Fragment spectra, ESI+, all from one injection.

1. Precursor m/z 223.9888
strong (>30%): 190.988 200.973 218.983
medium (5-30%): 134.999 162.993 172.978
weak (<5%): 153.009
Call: Likely metal adduct ion. Confidence 0.58. tR 0.5 min.

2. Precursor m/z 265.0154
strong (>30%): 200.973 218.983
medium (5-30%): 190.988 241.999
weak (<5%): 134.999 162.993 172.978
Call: Likely metal adduct ion. Confidence 0.66. tR 0.5 min.

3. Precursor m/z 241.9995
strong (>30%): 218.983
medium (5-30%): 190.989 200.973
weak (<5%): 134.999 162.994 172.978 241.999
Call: Likely inorganic or metal-containing ion. Confidence 0.80. tR 0.5 min.

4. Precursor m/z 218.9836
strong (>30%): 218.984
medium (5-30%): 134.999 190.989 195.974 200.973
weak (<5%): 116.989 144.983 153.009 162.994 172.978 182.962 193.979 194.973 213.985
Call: Likely inorganic or metal-containing ion. Confidence 0.80. tR 0.5 min.

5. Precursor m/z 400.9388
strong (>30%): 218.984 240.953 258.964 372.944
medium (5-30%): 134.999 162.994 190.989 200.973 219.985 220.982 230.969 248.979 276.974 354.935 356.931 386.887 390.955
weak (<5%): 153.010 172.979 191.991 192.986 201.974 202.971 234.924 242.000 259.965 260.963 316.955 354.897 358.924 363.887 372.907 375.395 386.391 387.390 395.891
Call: Likely inorganic or metal-containing ion. Confidence 0.80. tR 0.6 min.

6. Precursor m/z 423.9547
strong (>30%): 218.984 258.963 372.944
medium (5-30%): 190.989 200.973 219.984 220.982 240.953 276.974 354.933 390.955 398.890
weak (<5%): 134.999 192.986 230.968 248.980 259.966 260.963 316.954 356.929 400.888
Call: Likely inorganic or metal-containing ion. Confidence 0.80. tR 0.6 min.

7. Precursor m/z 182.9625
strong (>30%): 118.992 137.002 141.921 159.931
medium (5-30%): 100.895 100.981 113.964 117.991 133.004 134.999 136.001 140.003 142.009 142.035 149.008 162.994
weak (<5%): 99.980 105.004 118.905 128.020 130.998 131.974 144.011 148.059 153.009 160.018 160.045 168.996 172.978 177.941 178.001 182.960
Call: Likely inorganic or metal-containing ion. This scan alone may not settle the call. Confidence 0.78. tR 0.6 min.

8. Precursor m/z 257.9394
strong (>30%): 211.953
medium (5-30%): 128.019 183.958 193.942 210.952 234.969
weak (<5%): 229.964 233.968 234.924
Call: Likely inorganic or metal-containing ion. Confidence 0.65. tR 0.6 min.

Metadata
Source given for the study: environmental samples
MS platform: Q Exactive
Preparation in this study: Seawater (400 mL) solid phase extraction on PPL cartridges, eluted with 100% methanol; reverse phase C18 LC-MS/MS on Q Exactive.
Run details: depth (m): 11; material: seawater dissolved organic matter; method: C18 reverse phase, Q Exactive; setting: nearshore; extract: solid phase extraction (PPL), methanol elution
Title: DOM samples from Aruba 2019
